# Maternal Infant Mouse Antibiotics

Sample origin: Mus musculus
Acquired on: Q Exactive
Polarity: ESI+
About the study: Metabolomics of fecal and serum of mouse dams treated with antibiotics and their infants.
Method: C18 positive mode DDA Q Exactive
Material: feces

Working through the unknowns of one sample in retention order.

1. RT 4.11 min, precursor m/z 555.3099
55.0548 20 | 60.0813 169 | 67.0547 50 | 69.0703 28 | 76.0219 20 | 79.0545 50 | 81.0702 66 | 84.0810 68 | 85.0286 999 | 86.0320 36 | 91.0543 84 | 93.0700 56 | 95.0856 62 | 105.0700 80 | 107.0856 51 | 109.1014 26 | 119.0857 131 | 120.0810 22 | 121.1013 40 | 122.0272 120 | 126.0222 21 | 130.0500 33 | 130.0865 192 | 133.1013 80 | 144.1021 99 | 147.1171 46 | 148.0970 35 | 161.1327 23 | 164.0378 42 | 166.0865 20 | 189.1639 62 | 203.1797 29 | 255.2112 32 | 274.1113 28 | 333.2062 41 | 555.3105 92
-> Tentative formulas, best first: C28H47N2O7S+, score 0.52. Under C28H47N2O7S+: peaks explained: 333.2062 C20H29O4+, 189.1639 C14H21+, 164.0378 C5H10NO3S+, 147.1171 C11H15+, 144.1021 C7H14NO2+, 133.1013 C10H13+, 130.0865 C6H12NO2+, 122.0272 C3H8NO2S+, 119.0857 C9H11+, 107.0856 C8H11+, 105.0700 C8H9+, 95.0856 C7H11+, 93.0700 C7H9+, 91.0543 C7H7+, 85.0286 C4H5O2+, 84.0810 C5H10N+, 81.0702 C6H9+, 79.0545 C6H7+, 67.0547 C5H7+, 60.0813 C3H10N+. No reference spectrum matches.

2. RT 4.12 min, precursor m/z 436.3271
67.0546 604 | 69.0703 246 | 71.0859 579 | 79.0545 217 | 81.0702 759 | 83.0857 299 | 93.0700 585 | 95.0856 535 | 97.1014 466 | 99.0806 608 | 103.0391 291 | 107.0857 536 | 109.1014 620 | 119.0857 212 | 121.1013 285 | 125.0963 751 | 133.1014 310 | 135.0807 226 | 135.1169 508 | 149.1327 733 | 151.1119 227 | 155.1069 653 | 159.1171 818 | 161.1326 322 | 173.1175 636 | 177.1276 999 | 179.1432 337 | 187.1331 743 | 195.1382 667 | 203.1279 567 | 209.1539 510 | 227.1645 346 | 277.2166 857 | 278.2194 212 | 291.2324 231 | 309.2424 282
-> C22H46NO7+; most likely C22H42O7 as [M+NH4]+. No structure assigned.
Fragment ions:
309.2424 C19H33O3+
291.2324 C19H31O2+
227.1645 C13H23O3+
209.1539 C13H21O2+
203.1279 C10H19O4+
195.1382 C12H19O2+
187.1331 C10H19O3+
179.1432 C12H19O+
177.1276 C12H17O+
173.1175 C9H17O3+
161.1326 C12H17+
159.1171 C12H15+
155.1069 C9H15O2+
151.1119 C10H15O+
149.1327 C11H17+
135.1169 C10H15+
135.0807 C9H11O+
133.1014 C10H13+
125.0963 C8H13O+
119.0857 C9H11+
109.1014 C8H13+
107.0857 C8H11+
103.0391 C4H7O3+
99.0806 C6H11O+
97.1014 C7H13+
95.0856 C7H11+
93.0700 C7H9+
83.0857 C6H11+
81.0702 C6H9+
79.0545 C6H7+
71.0859 C5H11+
69.0703 C5H9+
67.0546 C5H7+

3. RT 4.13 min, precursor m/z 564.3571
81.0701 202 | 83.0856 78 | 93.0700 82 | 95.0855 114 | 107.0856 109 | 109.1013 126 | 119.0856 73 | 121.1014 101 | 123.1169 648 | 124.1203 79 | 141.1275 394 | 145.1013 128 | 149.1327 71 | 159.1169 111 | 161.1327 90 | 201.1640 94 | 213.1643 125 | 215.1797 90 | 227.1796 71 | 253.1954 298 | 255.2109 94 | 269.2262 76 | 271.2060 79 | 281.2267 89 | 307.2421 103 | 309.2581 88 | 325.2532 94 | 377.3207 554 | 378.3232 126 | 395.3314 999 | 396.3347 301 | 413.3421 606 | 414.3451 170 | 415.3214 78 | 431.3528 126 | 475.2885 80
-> C28H54NO8S+; most likely C28H50O8S as [M+NH4]+. No structure assigned.

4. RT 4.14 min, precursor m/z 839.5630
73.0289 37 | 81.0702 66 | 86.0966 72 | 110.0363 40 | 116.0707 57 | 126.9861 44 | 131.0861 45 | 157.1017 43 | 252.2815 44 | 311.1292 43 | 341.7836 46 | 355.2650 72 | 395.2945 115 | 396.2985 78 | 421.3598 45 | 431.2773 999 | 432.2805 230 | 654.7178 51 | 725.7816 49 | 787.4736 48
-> Ion formula probably C48H80NaO10+. This ion alone may not settle the call.
Fragment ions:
431.2773 C24H40NaO5+
395.2945 C27H39O2+
311.1292 C19H19O4+
157.1017 C12H13+
131.0861 C10H11+
81.0702 C6H9+

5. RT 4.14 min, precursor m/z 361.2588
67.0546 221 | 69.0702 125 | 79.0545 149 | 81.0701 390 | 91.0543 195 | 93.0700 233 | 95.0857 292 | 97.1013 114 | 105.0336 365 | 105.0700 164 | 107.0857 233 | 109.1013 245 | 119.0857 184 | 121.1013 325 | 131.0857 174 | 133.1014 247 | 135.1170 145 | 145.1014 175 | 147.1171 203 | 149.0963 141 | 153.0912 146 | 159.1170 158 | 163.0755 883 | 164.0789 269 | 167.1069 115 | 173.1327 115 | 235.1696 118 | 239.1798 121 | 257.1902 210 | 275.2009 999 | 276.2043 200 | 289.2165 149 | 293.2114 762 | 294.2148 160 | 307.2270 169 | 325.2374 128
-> A weak lead: FA 18:1;O4 methyl ester, C19H36O6, [M+H]+.
Fragment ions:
325.2374 C19H33O4+ (2 H2O lost)
307.2270 C19H31O3+ (3 H2O lost)
293.2114 C18H29O3+ (CH8O3 lost)
289.2165 C19H29O2+ (H8O4 lost)
275.2009 C18H27O2+ (CH10O4 lost)
257.1902 C18H25O+
173.1327 C13H17+
167.1069 C10H15O2+
163.0755 C10H11O2+
159.1170 C12H15+
153.0912 C9H13O2+
149.0963 C10H13O+
147.1171 C11H15+
145.1014 C11H13+
135.1170 C10H15+
133.1014 C10H13+
131.0857 C10H11+
119.0857 C9H11+
109.1013 C8H13+
107.0857 C8H11+
105.0700 C8H9+
105.0336 C7H5O+
97.1013 C7H13+
95.0857 C7H11+
93.0700 C7H9+
91.0543 C7H7+
81.0701 C6H9+
79.0545 C6H7+
69.0702 C5H9+
67.0546 C5H7+

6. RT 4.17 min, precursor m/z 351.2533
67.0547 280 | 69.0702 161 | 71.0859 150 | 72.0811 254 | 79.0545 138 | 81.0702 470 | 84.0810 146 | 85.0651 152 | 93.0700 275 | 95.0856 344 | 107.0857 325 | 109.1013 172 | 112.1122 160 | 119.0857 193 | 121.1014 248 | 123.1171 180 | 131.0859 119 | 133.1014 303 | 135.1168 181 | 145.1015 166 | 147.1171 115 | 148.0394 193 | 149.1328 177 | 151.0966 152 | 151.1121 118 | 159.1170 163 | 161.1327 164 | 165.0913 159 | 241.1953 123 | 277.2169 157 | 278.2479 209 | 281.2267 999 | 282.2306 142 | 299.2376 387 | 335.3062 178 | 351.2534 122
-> Low-mass fragments fit 165.0913 C10H13O2+, 161.1327 C12H17+, 159.1170 C12H15+, 151.1121 C10H15O+, 151.0966 C6H15O4+, 149.1328 C11H17+, 147.1171 C11H15+, 145.1015 C11H13+, 135.1168 C10H15+, 133.1014 C10H13+, 131.0859 C10H11+, 123.1171 C9H15+, 119.0857 C9H11+, 112.1122 C7H14N+, 109.1013 C8H13+, 107.0857 C8H11+, 95.0856 C7H11+, 93.0700 C7H9+, 85.0651 C5H9O+, 84.0810 C5H10N+, 81.0702 C6H9+, 79.0545 C6H7+, 72.0811 C4H10N+, 71.0859 C5H11+, 69.0702 C5H9+, 67.0547 C5H7+. No formula scored well. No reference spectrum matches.

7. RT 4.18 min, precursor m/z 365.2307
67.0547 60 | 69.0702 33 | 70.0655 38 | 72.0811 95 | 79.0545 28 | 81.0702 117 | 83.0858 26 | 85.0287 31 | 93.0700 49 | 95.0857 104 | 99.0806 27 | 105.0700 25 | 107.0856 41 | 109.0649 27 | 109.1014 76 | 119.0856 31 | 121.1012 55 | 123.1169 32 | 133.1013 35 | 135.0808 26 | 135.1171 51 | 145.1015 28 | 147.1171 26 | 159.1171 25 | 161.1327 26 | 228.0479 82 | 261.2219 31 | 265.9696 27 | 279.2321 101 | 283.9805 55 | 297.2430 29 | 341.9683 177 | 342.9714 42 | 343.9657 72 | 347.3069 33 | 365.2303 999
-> Low-mass fragments fit 161.1327 C12H17+, 159.1171 C12H15+, 147.1171 C11H15+, 145.1015 C11H13+, 135.1171 C10H15+, 135.0808 C9H11O+, 133.1013 C10H13+, 123.1169 C9H15+, 119.0856 C9H11+, 109.1014 C8H13+, 109.0649 C7H9O+, 107.0856 C8H11+, 105.0700 C8H9+, 99.0806 C6H11O+, 95.0857 C7H11+, 93.0700 C7H9+, 85.0287 C4H5O2+, 83.0858 C6H11+, 81.0702 C6H9+, 79.0545 C6H7+, 72.0811 C4H10N+, 70.0655 C4H8N+, 69.0702 C5H9+, 67.0547 C5H7+. No formula scored well. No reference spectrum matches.

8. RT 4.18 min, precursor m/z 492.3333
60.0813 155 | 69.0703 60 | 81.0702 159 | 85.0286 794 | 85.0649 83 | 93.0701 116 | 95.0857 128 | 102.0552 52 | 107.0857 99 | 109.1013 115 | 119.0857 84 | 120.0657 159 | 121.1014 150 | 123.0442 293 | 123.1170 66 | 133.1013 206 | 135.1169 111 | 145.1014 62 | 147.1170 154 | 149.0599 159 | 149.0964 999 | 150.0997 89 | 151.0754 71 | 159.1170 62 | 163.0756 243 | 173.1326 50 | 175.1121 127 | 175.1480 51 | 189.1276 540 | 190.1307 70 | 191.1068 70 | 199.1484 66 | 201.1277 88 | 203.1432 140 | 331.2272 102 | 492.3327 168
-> C28H46NO6+; most likely C28H45NO6 as [M+H]+. No structure assigned. This scan alone may not settle the call.
Fragment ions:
492.3327 precursor
331.2272 C21H31O3+
203.1432 C14H19O+
201.1277 C14H17O+
199.1484 C15H19+
191.1068 C12H15O2+
189.1276 C13H17O+
175.1480 C13H19+
175.1121 C12H15O+
173.1326 C13H17+
163.0756 C10H11O2+
159.1170 C12H15+
151.0754 C9H11O2+
149.0964 C10H13O+
149.0599 C9H9O2+
147.1170 C11H15+
145.1014 C11H13+
135.1169 C10H15+
133.1013 C10H13+
123.1170 C9H15+
123.0442 C7H7O2+
120.0657 C4H10NO3+
119.0857 C9H11+
109.1013 C8H13+
107.0857 C8H11+
102.0552 C4H8NO2+
95.0857 C7H11+
93.0701 C7H9+
85.0649 C5H9O+
85.0286 C4H5O2+
81.0702 C6H9+
69.0703 C5H9+
60.0813 C3H10N+
Chance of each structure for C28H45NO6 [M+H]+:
C[N+](C)(C)CC(CC(=O)[O-])OC(=O)CCCCCC=CCCCCCCCc1cc(O)cc(O)c1 (in silico) (14%)
not listed (86%)

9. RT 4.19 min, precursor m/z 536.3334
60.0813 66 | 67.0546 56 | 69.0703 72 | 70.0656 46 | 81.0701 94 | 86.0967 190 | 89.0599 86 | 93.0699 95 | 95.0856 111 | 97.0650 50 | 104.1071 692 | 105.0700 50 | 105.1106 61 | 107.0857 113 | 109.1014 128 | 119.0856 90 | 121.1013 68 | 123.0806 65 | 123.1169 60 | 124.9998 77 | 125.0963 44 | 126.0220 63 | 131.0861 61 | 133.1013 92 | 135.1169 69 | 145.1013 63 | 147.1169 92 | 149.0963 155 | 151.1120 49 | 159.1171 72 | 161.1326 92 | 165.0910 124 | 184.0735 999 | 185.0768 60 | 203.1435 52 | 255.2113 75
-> A weak lead: LPC 18:2;O, C26H50NO8P, [M+H]+. This scan alone may not settle the call.
Fragment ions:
255.2113 C19H27+
203.1435 C14H19O+
184.0735 C5H15NO4P+
165.0910 C10H13O2+
161.1326 C12H17+
159.1171 C12H15+
151.1120 C10H15O+
149.0963 C10H13O+
147.1169 C11H15+
145.1013 C11H13+
135.1169 C10H15+
133.1013 C10H13+
131.0861 C10H11+
125.0963 C8H13O+
124.9998 C2H6O4P+
123.1169 C9H15+
123.0806 C8H11O+
119.0856 C9H11+
109.1014 C8H13+
107.0857 C8H11+
105.0700 C8H9+
104.1071 C5H14NO+
97.0650 C6H9O+
95.0856 C7H11+
93.0699 C7H9+
89.0599 C4H9O2+
86.0967 C5H12N+
81.0701 C6H9+
70.0656 C4H8N+
69.0703 C5H9+
67.0546 C5H7+
60.0813 C3H10N+

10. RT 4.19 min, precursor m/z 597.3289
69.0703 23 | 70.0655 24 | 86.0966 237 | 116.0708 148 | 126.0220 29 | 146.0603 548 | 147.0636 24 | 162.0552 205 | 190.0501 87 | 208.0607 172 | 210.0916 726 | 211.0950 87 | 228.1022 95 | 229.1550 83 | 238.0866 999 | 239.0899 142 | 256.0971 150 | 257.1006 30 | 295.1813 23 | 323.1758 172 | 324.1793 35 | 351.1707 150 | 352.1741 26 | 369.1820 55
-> Ion formula probably C32H45N4O7+. This ion alone may not settle the call.
Fragment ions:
369.1820 C21H25N2O4+
351.1707 C21H23N2O3+
323.1758 C20H23N2O2+
256.0971 C15H14NO3+
238.0866 C15H12NO2+
229.1550 C11H21N2O3+
228.1022 C14H14NO2+
210.0916 C14H12NO+
208.0607 C10H10NO4+
190.0501 C10H8NO3+
162.0552 C9H8NO2+
146.0603 C9H8NO+
116.0708 C5H10NO2+
86.0966 C5H12N+

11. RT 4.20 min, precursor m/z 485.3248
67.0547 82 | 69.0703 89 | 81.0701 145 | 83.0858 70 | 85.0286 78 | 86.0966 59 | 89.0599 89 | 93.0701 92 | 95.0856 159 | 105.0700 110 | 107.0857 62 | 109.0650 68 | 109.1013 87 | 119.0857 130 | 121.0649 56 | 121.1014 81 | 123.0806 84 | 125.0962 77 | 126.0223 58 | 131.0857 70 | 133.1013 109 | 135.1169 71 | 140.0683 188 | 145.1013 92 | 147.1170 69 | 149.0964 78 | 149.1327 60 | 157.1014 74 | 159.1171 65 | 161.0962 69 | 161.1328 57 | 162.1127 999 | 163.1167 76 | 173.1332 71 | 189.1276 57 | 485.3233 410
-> Ion formula probably C30H45O5+. This scan alone may not settle the call. Much of the strong signal is not assigned to this ion.

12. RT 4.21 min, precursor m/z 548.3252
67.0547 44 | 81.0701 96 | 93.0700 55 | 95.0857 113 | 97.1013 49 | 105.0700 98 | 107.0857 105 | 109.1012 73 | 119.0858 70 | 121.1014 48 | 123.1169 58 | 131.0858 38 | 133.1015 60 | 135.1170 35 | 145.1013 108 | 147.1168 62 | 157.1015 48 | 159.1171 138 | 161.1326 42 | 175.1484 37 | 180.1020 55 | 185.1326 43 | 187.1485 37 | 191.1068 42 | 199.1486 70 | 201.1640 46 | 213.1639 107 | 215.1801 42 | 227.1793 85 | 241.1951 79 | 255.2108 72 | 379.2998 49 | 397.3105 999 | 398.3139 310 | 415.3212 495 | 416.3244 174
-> C27H50NO8S+; most likely C27H46O8S as [M+NH4]+. No structure assigned.

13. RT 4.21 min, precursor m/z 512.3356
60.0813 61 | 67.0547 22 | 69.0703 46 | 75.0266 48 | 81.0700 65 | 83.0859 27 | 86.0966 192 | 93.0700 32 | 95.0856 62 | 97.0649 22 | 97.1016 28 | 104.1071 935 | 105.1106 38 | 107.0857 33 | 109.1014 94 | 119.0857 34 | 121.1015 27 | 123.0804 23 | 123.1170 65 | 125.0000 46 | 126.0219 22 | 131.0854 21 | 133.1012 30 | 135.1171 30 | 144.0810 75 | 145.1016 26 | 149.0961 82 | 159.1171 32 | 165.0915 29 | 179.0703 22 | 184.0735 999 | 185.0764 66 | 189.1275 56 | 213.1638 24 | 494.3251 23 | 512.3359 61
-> A weak lead: LPC 16:0;O, C24H50NO8P, [M+H]+.
Fragment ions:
512.3359 precursor
189.1275 C13H17O+
184.0735 C5H15NO4P+
149.0961 C10H13O+
144.0810 C10H10N+
125.0000 C2H6O4P+
123.1170 C9H15+
109.1014 C8H13+
104.1071 C5H14NO+
95.0856 C7H11+
86.0966 C5H12N+
81.0700 C6H9+
69.0703 C5H9+
60.0813 C3H10N+

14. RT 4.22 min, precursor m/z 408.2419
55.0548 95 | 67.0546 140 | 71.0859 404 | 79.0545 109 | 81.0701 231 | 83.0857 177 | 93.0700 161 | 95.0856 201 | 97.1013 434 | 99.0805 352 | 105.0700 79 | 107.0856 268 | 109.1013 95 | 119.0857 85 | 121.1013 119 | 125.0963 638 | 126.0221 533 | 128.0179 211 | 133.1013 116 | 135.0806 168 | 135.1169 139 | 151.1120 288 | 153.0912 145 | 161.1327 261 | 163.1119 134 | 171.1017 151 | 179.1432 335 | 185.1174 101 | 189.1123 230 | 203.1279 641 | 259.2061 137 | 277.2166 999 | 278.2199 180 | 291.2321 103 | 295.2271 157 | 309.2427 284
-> Ion formula probably C19H38NO6S+. This scan alone may not settle the call.
Fragment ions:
309.2427 C19H33O3+ (H5NO3S lost)
295.2271 C18H31O3+
277.2166 C18H29O2+
259.2061 C18H27O+
203.1279 C10H19O4+
189.1123 C9H17O4+
185.1174 C10H17O3+
179.1432 C12H19O+
171.1017 C9H15O3+
163.1119 C11H15O+
161.1327 C12H17+
153.0912 C9H13O2+
151.1120 C10H15O+
135.1169 C10H15+
135.0806 C9H11O+
133.1013 C10H13+
125.0963 C8H13O+
119.0857 C9H11+
109.1013 C8H13+
107.0856 C8H11+
105.0700 C8H9+
99.0805 C6H11O+
97.1013 C7H13+
95.0856 C7H11+
93.0700 C7H9+
83.0857 C6H11+
81.0701 C6H9+
79.0545 C6H7+
71.0859 C5H11+
67.0546 C5H7+
55.0548 C4H7+

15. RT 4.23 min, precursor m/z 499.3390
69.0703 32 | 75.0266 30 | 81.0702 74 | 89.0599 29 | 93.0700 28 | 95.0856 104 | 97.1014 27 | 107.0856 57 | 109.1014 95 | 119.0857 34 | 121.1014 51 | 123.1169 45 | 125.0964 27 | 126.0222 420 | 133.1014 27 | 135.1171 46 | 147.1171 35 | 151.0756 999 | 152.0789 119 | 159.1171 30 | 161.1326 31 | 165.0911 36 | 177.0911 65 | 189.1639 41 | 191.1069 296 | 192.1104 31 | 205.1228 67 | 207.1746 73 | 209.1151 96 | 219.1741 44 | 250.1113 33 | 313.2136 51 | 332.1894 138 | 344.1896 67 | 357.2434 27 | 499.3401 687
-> C29H48NaO5+; most likely C29H48O5 as [M+Na]+. No structure assigned. This ion alone may not settle the call.
Fragment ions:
499.3401 precursor
313.2136 C19H30NaO2+
219.1741 C15H23O+
209.1151 C10H18NaO3+
207.1746 C14H23O+
205.1228 C13H17O2+
191.1069 C12H15O2+
189.1639 C14H21+
177.0911 C11H13O2+
151.0756 C9H11O2+
135.1171 C10H15+
123.1169 C9H15+
109.1014 C8H13+
107.0856 C8H11+
95.0856 C7H11+
81.0702 C6H9+

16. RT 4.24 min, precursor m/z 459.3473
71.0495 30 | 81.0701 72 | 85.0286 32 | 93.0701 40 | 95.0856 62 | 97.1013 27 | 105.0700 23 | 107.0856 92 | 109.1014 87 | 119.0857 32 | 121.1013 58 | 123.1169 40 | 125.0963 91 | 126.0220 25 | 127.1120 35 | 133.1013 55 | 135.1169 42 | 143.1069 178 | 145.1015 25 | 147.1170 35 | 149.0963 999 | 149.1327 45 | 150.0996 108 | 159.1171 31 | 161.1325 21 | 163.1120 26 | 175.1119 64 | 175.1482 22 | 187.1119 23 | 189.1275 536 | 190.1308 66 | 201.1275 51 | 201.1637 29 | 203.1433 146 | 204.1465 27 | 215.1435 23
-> Ion formula probably C29H47O4+.
Fragment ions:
203.1433 C14H19O+
201.1275 C14H17O+
189.1275 C13H17O+
175.1119 C12H15O+
149.1327 C11H17+
149.0963 C10H13O+
143.1069 C8H15O2+
135.1169 C10H15+
133.1013 C10H13+
125.0963 C8H13O+
109.1014 C8H13+
107.0856 C8H11+
95.0856 C7H11+
93.0701 C7H9+
81.0701 C6H9+
